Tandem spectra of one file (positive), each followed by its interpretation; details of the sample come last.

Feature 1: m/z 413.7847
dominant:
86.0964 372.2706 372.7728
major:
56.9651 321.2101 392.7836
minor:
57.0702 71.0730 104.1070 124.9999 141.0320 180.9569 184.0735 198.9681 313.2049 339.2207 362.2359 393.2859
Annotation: Fragments with one fitting formula: 104.1070 C5H14NO+, 86.0964 C5H12N+, 57.0702 C4H9+. Often a marker: 104.1070 (choline); isomers are possible. tR 348 s.

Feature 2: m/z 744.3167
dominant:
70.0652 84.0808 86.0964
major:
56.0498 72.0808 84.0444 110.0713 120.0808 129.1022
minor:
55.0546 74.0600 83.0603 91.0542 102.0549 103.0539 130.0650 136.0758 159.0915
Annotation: Fragments with one fitting formula: 159.0915 C10H11N2+, 136.0758 C8H10NO+, 130.0650 C9H8N+, 129.1022 C6H13N2O+, 120.0808 C8H10N+, 110.0713 C5H8N3+, 103.0539 C8H7+, 102.0549 C4H8NO2+, 91.0542 C7H7+, 86.0964 C5H12N+, 84.0808 C5H10N+, 84.0444 C4H6NO+, 83.0603 C4H7N2+, 74.0600 C3H8NO+, 72.0808 C4H10N+, 70.0652 C4H8N+, 56.0498 C3H6N+, 55.0546 C4H7+. Often a marker: 136.0758 (tyrosine immonium), 120.0808 (phenylalanine immonium), 110.0713 (histidine immonium); isomers are possible. tR 148 s.

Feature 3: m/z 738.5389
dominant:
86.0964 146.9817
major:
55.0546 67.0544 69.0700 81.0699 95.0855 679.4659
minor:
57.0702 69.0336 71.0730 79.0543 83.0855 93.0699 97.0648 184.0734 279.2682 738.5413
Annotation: Tentative composition C40H78NNaO7P+. Likely class: Glycerophospholipids. (p = 0.78). tR 200 s.
Annotated peaks: 55.0546 C4H7+; 57.0702 C4H9+; 67.0544 C5H7+; 69.0336 C4H5O+; 69.0700 C5H9+; 79.0543 C6H7+; 81.0699 C6H9+; 83.0855 C6H11+; 86.0964 C5H12N+; 93.0699 C7H9+; 95.0855 C7H11+; 97.0648 C6H9O+; 146.9817 C2H5NaO4P+; 279.2682 C19H35O+; 679.4659 C37H69NaO7P+ (C3H9N lost); 738.5413 precursor

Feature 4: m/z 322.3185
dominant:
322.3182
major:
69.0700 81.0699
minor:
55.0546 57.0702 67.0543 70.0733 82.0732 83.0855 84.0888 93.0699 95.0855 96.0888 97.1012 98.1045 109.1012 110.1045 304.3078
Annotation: Probably FA 22:1, C22H42O2, as [M+H-H2O]+. The selected precursor is its M+1 isotope peak. (p = 0.76). tR 211 s.

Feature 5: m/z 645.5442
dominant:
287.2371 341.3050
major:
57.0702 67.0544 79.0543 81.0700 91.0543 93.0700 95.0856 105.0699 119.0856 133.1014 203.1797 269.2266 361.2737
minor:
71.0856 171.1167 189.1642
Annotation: Tentative composition C41H73O5+. tR 278 s.
Annotated peaks: 57.0702 C4H9+; 67.0544 C5H7+; 71.0856 C5H11+; 79.0543 C6H7+; 81.0700 C6H9+; 91.0543 C7H7+; 93.0700 C7H9+; 95.0856 C7H11+; 105.0699 C8H9+; 119.0856 C9H11+; 133.1014 C10H13+; 171.1167 C13H15+; 189.1642 C14H21+; 203.1797 C15H23+; 269.2266 C20H29+; 287.2371 C20H31O+; 341.3050 C21H41O3+; 361.2737 C23H37O3+

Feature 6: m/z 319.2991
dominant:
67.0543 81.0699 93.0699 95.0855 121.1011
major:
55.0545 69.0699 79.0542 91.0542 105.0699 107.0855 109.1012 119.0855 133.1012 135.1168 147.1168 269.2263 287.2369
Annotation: Tentative composition C22H39O+. (p = 0.79). tR 205 s.
Annotated peaks: 55.0545 C4H7+; 67.0543 C5H7+; 69.0699 C5H9+; 79.0542 C6H7+; 81.0699 C6H9+; 91.0542 C7H7+; 93.0699 C7H9+; 95.0855 C7H11+; 105.0699 C8H9+; 107.0855 C8H11+; 109.1012 C8H13+; 119.0855 C9H11+; 121.1011 C9H13+; 133.1012 C10H13+; 135.1168 C10H15+; 147.1168 C11H15+

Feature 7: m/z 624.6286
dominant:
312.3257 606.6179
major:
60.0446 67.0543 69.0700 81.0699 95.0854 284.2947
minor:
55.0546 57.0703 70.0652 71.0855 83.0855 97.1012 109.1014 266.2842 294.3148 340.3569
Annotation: A weak lead: Cer 40:0;O2, C40H81NO3, [M+H]+. (p = 0.54). tR 316 s.
Annotated peaks: 55.0546 C4H7+; 57.0703 C4H9+; 60.0446 C2H6NO+; 67.0543 C5H7+; 69.0700 C5H9+; 70.0652 C4H8N+; 71.0855 C5H11+; 81.0699 C6H9+; 83.0855 C6H11+; 95.0854 C7H11+; 97.1012 C7H13+; 109.1014 C8H13+; 266.2842 C18H36N+; 284.2947 C18H38NO+; 294.3148 C20H40N+; 312.3257 C20H42NO+; 340.3569 C22H46NO+; 606.6179 C40H80NO2+ (H2O lost)

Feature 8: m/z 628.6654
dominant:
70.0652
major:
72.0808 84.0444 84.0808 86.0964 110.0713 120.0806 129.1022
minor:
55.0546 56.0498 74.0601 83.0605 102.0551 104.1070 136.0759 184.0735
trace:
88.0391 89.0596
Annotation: Fragments with one fitting formula: 136.0759 C8H10NO+, 129.1022 C6H13N2O+, 120.0806 C8H10N+, 110.0713 C5H8N3+, 104.1070 C5H14NO+, 102.0551 C4H8NO2+, 86.0964 C5H12N+, 84.0808 C5H10N+, 84.0444 C4H6NO+, 83.0605 C4H7N2+, 74.0601 C3H8NO+, 72.0808 C4H10N+, 70.0652 C4H8N+, 56.0498 C3H6N+, 55.0546 C4H7+. Often a marker: 120.0806 (phenylalanine immonium), 110.0713 (histidine immonium), 84.0808 (lysine or pipecolate immonium); isomers are possible. tR 148 s.

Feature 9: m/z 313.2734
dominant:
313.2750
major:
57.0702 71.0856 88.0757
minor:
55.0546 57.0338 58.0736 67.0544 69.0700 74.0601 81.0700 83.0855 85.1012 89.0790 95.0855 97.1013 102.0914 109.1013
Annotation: Probably MG 16:0, C19H38O4, as [M+H-H2O]+. (p = 0.87). tR 209 s.
Annotated peaks: 55.0546 C4H7+; 57.0338 C3H5O+; 57.0702 C4H9+; 67.0544 C5H7+; 69.0700 C5H9+; 71.0856 C5H11+; 81.0700 C6H9+; 83.0855 C6H11+; 85.1012 C6H13+; 95.0855 C7H11+; 97.1013 C7H13+; 109.1013 C8H13+; 313.2750 precursor

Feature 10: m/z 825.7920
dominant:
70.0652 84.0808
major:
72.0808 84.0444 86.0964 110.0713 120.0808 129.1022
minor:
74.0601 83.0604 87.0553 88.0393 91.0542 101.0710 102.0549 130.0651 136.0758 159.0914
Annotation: Fragments with one fitting formula: 159.0914 C10H11N2+, 136.0758 C8H10NO+, 130.0651 C9H8N+, 129.1022 C6H13N2O+, 120.0808 C8H10N+, 110.0713 C5H8N3+, 102.0549 C4H8NO2+, 101.0710 C4H9N2O+, 91.0542 C7H7+, 88.0393 C3H6NO2+, 87.0553 C3H7N2O+, 86.0964 C5H12N+, 84.0808 C5H10N+, 84.0444 C4H6NO+, 83.0604 C4H7N2+, 74.0601 C3H8NO+, 72.0808 C4H10N+, 70.0652 C4H8N+. Often a marker: 136.0758 (tyrosine immonium), 120.0808 (phenylalanine immonium), 110.0713 (histidine immonium); isomers are possible. tR 151 s.

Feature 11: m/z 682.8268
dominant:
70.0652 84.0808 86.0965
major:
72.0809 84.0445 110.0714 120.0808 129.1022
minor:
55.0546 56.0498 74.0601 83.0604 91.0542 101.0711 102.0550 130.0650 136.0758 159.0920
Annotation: Fragments with one fitting formula: 159.0920 C10H11N2+, 136.0758 C8H10NO+, 130.0650 C9H8N+, 129.1022 C6H13N2O+, 120.0808 C8H10N+, 110.0714 C5H8N3+, 102.0550 C4H8NO2+, 101.0711 C4H9N2O+, 91.0542 C7H7+, 86.0965 C5H12N+, 84.0808 C5H10N+, 84.0445 C4H6NO+, 83.0604 C4H7N2+, 74.0601 C3H8NO+, 72.0809 C4H10N+, 70.0652 C4H8N+, 56.0498 C3H6N+, 55.0546 C4H7+. Often a marker: 136.0758 (tyrosine immonium), 120.0808 (phenylalanine immonium), 110.0714 (histidine immonium); isomers are possible. tR 149 s.

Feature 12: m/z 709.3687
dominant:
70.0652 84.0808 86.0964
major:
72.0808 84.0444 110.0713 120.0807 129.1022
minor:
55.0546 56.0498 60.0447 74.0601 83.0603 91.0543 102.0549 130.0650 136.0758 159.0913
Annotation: Fragments with one fitting formula: 159.0913 C10H11N2+, 136.0758 C8H10NO+, 130.0650 C9H8N+, 129.1022 C6H13N2O+, 120.0807 C8H10N+, 110.0713 C5H8N3+, 102.0549 C4H8NO2+, 91.0543 C7H7+, 86.0964 C5H12N+, 84.0808 C5H10N+, 84.0444 C4H6NO+, 83.0603 C4H7N2+, 74.0601 C3H8NO+, 72.0808 C4H10N+, 70.0652 C4H8N+, 60.0447 C2H6NO+, 56.0498 C3H6N+, 55.0546 C4H7+. Often a marker: 136.0758 (tyrosine immonium), 120.0807 (phenylalanine immonium), 110.0713 (histidine immonium); isomers are possible. Tentative formulas, best first: C39H53N2O10+ (93% of fragment height). tR 148 s.

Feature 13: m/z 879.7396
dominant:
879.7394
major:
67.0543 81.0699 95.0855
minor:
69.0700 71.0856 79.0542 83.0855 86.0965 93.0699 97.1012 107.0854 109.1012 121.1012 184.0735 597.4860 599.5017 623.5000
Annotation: Fragments with one fitting formula: 121.1012 C9H13+, 109.1012 C8H13+, 107.0854 C8H11+, 97.1012 C7H13+, 95.0855 C7H11+, 93.0699 C7H9+, 86.0965 C5H12N+, 83.0855 C6H11+, 81.0699 C6H9+, 79.0542 C6H7+, 71.0856 C5H11+, 69.0700 C5H9+, 67.0543 C5H7+. tR 233 s.

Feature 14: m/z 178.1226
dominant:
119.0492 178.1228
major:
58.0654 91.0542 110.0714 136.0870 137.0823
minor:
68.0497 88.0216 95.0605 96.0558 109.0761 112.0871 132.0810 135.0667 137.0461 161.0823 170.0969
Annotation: Tentative composition C11H16NO+. This spectrum alone may not be enough to confirm it. tR 333 s.

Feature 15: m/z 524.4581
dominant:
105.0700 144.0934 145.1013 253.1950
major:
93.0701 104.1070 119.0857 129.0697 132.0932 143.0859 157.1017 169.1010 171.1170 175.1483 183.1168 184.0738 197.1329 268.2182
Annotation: Fragments with one fitting formula: 171.1170 C13H15+, 169.1010 C13H13+, 157.1017 C12H13+, 145.1013 C11H13+, 143.0859 C11H11+, 129.0697 C10H9+, 119.0857 C9H11+, 105.0700 C8H9+, 104.1070 C5H14NO+, 93.0701 C7H9+. Often a marker: 104.1070 (choline); isomers are possible. tR 297 s.

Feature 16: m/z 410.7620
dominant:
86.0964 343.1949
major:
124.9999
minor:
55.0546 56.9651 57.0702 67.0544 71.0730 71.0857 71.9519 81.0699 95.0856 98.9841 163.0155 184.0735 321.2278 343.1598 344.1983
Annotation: Fragments with one fitting formula: 95.0856 C7H11+, 86.0964 C5H12N+, 81.0699 C6H9+, 71.0857 C5H11+, 67.0544 C5H7+, 57.0702 C4H9+, 55.0546 C4H7+. tR 341 s.

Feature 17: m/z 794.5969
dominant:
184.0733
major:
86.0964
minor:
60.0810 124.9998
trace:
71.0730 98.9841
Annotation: Fragments with one fitting formula: 86.0964 C5H12N+, 60.0810 C3H10N+. tR 234 s.

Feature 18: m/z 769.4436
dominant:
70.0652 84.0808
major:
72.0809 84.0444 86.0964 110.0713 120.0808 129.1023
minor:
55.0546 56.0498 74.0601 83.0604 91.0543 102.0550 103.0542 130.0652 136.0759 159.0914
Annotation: Fragments with one fitting formula: 159.0914 C10H11N2+, 136.0759 C8H10NO+, 130.0652 C9H8N+, 129.1023 C6H13N2O+, 120.0808 C8H10N+, 110.0713 C5H8N3+, 103.0542 C8H7+, 102.0550 C4H8NO2+, 91.0543 C7H7+, 86.0964 C5H12N+, 84.0808 C5H10N+, 84.0444 C4H6NO+, 83.0604 C4H7N2+, 74.0601 C3H8NO+, 72.0809 C4H10N+, 70.0652 C4H8N+, 56.0498 C3H6N+, 55.0546 C4H7+. Often a marker: 136.0759 (tyrosine immonium), 120.0808 (phenylalanine immonium), 110.0713 (histidine immonium); isomers are possible. tR 152 s.

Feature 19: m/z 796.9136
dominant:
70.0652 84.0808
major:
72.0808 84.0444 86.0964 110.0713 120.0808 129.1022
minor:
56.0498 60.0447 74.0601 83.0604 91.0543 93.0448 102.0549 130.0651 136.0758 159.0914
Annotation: Fragments with one fitting formula: 159.0914 C10H11N2+, 136.0758 C8H10NO+, 130.0651 C9H8N+, 129.1022 C6H13N2O+, 120.0808 C8H10N+, 110.0713 C5H8N3+, 102.0549 C4H8NO2+, 93.0448 C5H5N2+, 91.0543 C7H7+, 86.0964 C5H12N+, 84.0808 C5H10N+, 84.0444 C4H6NO+, 83.0604 C4H7N2+, 74.0601 C3H8NO+, 72.0808 C4H10N+, 70.0652 C4H8N+, 60.0447 C2H6NO+, 56.0498 C3H6N+. Often a marker: 136.0758 (tyrosine immonium), 120.0808 (phenylalanine immonium), 110.0713 (histidine immonium); isomers are possible. tR 148 s.

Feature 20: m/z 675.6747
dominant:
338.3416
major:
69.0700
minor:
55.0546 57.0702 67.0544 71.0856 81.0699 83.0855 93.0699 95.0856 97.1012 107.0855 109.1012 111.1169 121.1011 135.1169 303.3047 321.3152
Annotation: Probably FA 22:1 amide, C22H43NO, as [2M+H]+. This ion alone may not settle the call. (p = 0.88). tR 211 s.
Annotated peaks: 55.0546 C4H7+; 57.0702 C4H9+; 67.0544 C5H7+; 69.0700 C5H9+; 71.0856 C5H11+; 81.0699 C6H9+; 83.0855 C6H11+; 93.0699 C7H9+; 95.0856 C7H11+; 97.1012 C7H13+; 107.0855 C8H11+; 109.1012 C8H13+; 111.1169 C8H15+; 121.1011 C9H13+; 135.1169 C10H15+; 303.3047 C22H39+; 321.3152 C22H41O+; 338.3416 C22H44NO+

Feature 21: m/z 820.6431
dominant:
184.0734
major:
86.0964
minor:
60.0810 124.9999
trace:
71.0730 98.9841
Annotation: Fragments with one fitting formula: 86.0964 C5H12N+, 60.0810 C3H10N+. tR 227 s.

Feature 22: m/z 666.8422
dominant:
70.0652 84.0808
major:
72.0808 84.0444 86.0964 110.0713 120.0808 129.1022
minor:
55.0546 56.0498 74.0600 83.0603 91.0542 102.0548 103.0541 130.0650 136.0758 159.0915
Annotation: Fragments with one fitting formula: 159.0915 C10H11N2+, 136.0758 C8H10NO+, 130.0650 C9H8N+, 129.1022 C6H13N2O+, 120.0808 C8H10N+, 110.0713 C5H8N3+, 103.0541 C8H7+, 102.0548 C4H8NO2+, 91.0542 C7H7+, 86.0964 C5H12N+, 84.0808 C5H10N+, 84.0444 C4H6NO+, 83.0603 C4H7N2+, 74.0600 C3H8NO+, 72.0808 C4H10N+, 70.0652 C4H8N+, 56.0498 C3H6N+, 55.0546 C4H7+. Often a marker: 136.0758 (tyrosine immonium), 120.0808 (phenylalanine immonium), 110.0713 (histidine immonium); isomers are possible. tR 150 s.

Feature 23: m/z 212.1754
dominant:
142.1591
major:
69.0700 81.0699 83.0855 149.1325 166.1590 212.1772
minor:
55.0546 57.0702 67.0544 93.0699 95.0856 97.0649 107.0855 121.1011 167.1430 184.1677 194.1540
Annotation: Tentative composition C11H22N3O+. This ion alone may not settle the call. (p = 0.70). tR 152 s.
Annotated peaks: 55.0546 C4H7+; 57.0702 C4H9+; 67.0544 C5H7+; 69.0700 C5H9+; 81.0699 C6H9+; 83.0855 C6H11+; 93.0699 C7H9+; 95.0856 C7H11+; 97.0649 C6H9O+; 107.0855 C8H11+; 121.1011 C9H13+ (C2H9N3O lost); 142.1591 C9H20N+ (C2H2N2O lost); 212.1772 precursor

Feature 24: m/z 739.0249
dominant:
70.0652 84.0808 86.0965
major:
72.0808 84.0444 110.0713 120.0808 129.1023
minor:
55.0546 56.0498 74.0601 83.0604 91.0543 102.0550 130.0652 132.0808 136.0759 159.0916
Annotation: Fragments with one fitting formula: 159.0916 C10H11N2+, 136.0759 C8H10NO+, 132.0808 C9H10N+, 130.0652 C9H8N+, 129.1023 C6H13N2O+, 120.0808 C8H10N+, 110.0713 C5H8N3+, 102.0550 C4H8NO2+, 91.0543 C7H7+, 86.0965 C5H12N+, 84.0808 C5H10N+, 84.0444 C4H6NO+, 83.0604 C4H7N2+, 74.0601 C3H8NO+, 72.0808 C4H10N+, 70.0652 C4H8N+, 56.0498 C3H6N+, 55.0546 C4H7+. Often a marker: 136.0759 (tyrosine immonium), 120.0808 (phenylalanine immonium), 110.0713 (histidine immonium); isomers are possible. tR 150 s.

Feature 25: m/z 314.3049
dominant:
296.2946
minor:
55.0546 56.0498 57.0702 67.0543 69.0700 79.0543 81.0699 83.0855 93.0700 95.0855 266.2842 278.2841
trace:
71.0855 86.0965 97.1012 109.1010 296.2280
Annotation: Probably SPB 19:1;O2, C19H39NO2, as [M+H]+. (p = 0.73). tR 172 s.
Annotated peaks: 55.0546 C4H7+; 56.0498 C3H6N+; 57.0702 C4H9+; 67.0543 C5H7+; 69.0700 C5H9+; 71.0855 C5H11+; 79.0543 C6H7+; 81.0699 C6H9+; 83.0855 C6H11+; 86.0965 C5H12N+; 93.0700 C7H9+; 95.0855 C7H11+; 266.2842 C18H36N+ (CH4O2 lost); 278.2841 C19H36N+ (2 H2O lost); 296.2946 C19H38NO+ (H2O lost)

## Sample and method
Organism: Mus musculus
Acquired on: Q Exactive
Preparation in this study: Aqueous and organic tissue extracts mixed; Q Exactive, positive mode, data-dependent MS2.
Material: oesophagus tissue
Extract: aqueous and organic extracts mixed
Method: Q Exactive, positive mode, ddMS2
Data set: Mice GIMap Oesophagus Positive
